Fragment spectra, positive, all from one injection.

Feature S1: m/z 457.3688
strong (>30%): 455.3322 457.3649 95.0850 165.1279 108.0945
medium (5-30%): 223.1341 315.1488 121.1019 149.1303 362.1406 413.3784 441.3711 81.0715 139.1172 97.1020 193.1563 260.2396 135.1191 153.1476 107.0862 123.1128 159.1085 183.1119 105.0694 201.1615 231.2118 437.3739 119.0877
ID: Losses from the precursor: CO2 to 413.3784. Ion formula probably C30H49O3+. Some main peaks are unassigned, so the spectrum may be mixed. Retention time: 8.2 min.

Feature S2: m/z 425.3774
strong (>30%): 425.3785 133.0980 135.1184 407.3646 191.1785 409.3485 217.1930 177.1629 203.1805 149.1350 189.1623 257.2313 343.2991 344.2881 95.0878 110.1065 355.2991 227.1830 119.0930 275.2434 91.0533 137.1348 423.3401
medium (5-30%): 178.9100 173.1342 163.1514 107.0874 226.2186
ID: Main product ions: 191.1785 C14H23+, 177.1629 C13H21+. The ion is C30H49O+. Some main peaks are unassigned, so the spectrum may be mixed. Retention time: 8.6 min.

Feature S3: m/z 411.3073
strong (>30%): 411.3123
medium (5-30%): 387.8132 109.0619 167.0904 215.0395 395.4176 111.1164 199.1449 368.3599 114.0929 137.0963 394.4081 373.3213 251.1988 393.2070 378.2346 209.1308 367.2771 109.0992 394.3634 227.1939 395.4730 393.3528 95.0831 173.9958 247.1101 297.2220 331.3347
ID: Fragments with one fitting formula: 137.0963 C9H13O+, 111.1164 C8H15+. No formula scored well. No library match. Retention time: 8.0 min.

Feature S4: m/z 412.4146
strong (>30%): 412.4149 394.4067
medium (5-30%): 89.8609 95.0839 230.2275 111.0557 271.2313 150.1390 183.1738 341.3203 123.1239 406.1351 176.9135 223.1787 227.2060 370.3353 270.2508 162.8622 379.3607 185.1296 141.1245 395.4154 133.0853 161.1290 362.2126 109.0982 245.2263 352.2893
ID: Fragments with one fitting formula: 161.1290 C7H17N2O2+, 111.0557 C5H7N2O+. No formula scored well. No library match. Retention time: 7.8 min.

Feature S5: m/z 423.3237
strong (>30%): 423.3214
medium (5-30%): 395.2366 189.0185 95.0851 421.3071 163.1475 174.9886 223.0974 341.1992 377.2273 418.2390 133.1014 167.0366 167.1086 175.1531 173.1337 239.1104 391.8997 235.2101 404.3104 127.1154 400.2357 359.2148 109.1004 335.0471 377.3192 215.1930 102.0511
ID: Ion formula probably C27H44NaO2+. This ion alone may not settle the call. Retention time: 8.5 min.

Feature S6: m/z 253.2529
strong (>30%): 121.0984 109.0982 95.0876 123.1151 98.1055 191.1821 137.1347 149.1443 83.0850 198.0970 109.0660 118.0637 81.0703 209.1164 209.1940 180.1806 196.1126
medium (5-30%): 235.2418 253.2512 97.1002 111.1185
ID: Losses from the precursor: H2O to 235.2418. Ion formula probably C17H33O+. This ion alone may not settle the call. Some main peaks are unassigned, so the spectrum may be mixed. Retention time: 8.1 min.

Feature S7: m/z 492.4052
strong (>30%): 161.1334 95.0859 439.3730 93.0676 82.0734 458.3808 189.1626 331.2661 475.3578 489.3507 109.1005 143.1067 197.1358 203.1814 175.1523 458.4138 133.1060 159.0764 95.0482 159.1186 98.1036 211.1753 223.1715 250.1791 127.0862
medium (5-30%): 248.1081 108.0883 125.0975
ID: Ion formula probably C30H54NO4+. Some main peaks are unassigned, so the spectrum may be mixed. Retention time: 7.8 min.

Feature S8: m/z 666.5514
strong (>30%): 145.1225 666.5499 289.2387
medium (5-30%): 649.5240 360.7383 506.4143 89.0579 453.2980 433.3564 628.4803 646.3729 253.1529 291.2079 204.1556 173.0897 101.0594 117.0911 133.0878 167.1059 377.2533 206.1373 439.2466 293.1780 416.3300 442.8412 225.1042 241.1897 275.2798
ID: Losses from the precursor: NH3 to 649.5240. Ion formula probably C36H76NO9+. Confidence 0.57. Retention time: 8.2 min.

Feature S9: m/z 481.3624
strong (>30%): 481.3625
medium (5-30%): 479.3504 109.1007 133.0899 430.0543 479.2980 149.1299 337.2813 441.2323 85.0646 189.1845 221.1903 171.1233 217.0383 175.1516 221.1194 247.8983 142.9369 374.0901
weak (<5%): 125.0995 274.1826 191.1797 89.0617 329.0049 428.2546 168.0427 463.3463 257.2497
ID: Fragments with one fitting formula: 171.1233 C7H15N4O+, 109.1007 C8H13+, 85.0646 C5H9O+. No formula scored well. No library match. Retention time: 8.1 min.

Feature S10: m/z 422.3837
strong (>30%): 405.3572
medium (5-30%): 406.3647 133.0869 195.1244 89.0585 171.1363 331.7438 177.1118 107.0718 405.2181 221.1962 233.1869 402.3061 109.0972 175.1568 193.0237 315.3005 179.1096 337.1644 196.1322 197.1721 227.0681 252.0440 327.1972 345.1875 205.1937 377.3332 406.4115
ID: Losses from the precursor: NH3 to 405.3572. Ion formula probably C23H52NO5+. Retention time: 8.0 min.

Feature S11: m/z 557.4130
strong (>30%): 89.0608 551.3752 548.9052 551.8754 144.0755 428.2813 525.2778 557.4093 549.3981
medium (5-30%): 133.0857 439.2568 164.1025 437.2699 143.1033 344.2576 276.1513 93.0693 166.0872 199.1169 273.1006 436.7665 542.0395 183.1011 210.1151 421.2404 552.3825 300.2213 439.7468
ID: Fragments with one fitting formula: 133.0857 C6H13O3+, 93.0693 C7H9+. Possible markers: 133.0857 (polyethylene glycol unit). No formula scored well. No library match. Retention time: 8.0 min.

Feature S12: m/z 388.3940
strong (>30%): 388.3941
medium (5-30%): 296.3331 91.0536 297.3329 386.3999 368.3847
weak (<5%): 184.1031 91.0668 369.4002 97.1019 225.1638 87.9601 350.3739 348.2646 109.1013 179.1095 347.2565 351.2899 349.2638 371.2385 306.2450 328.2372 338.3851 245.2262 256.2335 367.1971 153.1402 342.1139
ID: Peaks explained: 245.2262 C18H29+, 109.1013 C8H13+, 97.1019 C7H13+, 91.0536 C7H7+. Ion formula probably C27H50N+. Retention time: 7.9 min.

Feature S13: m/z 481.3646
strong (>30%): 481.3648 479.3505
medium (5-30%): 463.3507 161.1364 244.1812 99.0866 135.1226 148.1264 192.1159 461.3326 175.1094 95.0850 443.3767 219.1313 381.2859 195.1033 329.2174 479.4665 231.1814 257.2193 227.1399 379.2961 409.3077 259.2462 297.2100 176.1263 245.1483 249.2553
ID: Fragments with one fitting formula: 95.0850 C7H11+. No formula scored well. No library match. Retention time: 8.6 min.

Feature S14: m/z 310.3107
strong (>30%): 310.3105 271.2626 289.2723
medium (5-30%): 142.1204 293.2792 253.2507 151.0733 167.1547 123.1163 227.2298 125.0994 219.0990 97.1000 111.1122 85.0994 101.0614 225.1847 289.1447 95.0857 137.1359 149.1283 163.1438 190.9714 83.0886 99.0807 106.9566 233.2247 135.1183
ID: Peaks explained: 123.1163 C9H15+, 95.0857 C7H11+. Ion formula probably C20H40NO+. Some main peaks are unassigned, so the spectrum may be mixed. Retention time: 8.1 min.

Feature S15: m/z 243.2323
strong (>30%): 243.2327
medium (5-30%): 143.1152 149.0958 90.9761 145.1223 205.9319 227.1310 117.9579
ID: Ion formula probably C15H31O2+. Retention time: 8.3 min.

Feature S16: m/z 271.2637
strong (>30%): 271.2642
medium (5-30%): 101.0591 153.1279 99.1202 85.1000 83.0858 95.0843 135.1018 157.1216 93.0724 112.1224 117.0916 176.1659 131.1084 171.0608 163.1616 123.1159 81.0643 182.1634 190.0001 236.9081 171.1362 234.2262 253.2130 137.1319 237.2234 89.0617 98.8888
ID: Ion formula probably C17H35O2+. Retention time: 8.1 min.

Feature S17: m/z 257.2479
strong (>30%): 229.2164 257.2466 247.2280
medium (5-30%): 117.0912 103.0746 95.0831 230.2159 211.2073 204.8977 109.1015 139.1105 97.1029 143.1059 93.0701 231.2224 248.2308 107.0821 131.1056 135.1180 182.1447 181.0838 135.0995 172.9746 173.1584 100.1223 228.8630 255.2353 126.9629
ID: Losses from the precursor: C2H4 to 229.2164. Peaks explained: 229.2164 C14H29O2+, 143.1059 C8H15O2+, 117.0912 C6H13O2+, 109.1015 C8H13+, 103.0746 C5H11O2+, 93.0701 C7H9+. Tentatively Ethyl myristate, CCCCCCCCCCCCCC(=O)OCC or a related isomer (C16H32O2, [M+H]+). Confidence 0.56. Retention time: 8.6 min.
Candidates for C16H32O2 [M+H]+, with the chance of each: Ethyl myristate, CCCCCCCCCCCCCC(=O)OCC, p=0.56; Methyl pentadecanoate, CCCCCCCCCCCCCCC(=O)OC, p=0.06; other, p=0.38

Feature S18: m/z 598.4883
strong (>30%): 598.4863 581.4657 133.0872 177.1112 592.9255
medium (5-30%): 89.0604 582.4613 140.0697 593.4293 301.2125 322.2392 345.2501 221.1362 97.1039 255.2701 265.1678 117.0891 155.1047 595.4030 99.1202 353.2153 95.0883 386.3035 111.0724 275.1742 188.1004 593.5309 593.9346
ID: Ion formula probably C31H68NO9+. Retention time: 7.9 min.

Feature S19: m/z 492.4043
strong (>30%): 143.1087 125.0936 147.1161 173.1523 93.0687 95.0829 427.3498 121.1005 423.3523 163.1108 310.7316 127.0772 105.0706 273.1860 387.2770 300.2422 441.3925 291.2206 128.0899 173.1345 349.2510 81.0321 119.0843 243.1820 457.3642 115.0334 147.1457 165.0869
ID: Ion formula probably C30H54NO4+. Retention time: 8.3 min.

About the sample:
Source: Homo sapiens
Acquired on: maXis
This injection: extract: ethanol-water (1:1); material: skin swab; method: C18 reverse phase, ESI positive, maXis; clinical group: healthy
Study: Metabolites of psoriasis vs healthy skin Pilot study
